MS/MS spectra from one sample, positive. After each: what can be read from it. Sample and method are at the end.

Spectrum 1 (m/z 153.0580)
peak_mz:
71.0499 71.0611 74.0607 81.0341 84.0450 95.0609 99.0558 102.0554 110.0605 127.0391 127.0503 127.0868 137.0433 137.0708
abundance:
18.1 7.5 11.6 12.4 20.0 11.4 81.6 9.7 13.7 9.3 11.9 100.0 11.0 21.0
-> By mass alone: 74.0607 C3H8NO+. tR 78 s.

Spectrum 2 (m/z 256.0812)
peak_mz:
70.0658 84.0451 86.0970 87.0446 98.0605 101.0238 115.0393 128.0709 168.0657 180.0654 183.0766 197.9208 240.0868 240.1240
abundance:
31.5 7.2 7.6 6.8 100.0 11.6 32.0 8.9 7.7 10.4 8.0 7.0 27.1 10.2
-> Main product ions: 115.0393 C5H7O3+, 98.0605 C5H8NO+, 70.0658 C4H8N+. Ion formula probably C11H14NO6+. tR 77 s.

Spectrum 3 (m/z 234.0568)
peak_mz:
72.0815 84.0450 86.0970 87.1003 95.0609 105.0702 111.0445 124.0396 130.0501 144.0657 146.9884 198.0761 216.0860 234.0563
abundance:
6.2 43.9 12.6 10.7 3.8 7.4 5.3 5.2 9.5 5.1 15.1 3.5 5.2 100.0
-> By mass alone: 124.0396 C6H6NO2+, 105.0702 C8H9+, 95.0609 C5H7N2+, 86.0970 C5H12N+, 84.0450 C4H6NO+, 72.0815 C4H10N+. Possible markers: 86.0970 (leucine or isoleucine immonium), 84.0450 (glutamate or glutamine fragment). tR 78 s.

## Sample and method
Source given for the study: Streptomyces
Instrument: Q Exactive
Study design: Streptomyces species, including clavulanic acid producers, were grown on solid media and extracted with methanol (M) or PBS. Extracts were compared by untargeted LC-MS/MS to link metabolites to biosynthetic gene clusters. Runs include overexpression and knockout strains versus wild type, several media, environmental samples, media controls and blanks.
This injection: extract: methanol; genotype: wild type
Dataset: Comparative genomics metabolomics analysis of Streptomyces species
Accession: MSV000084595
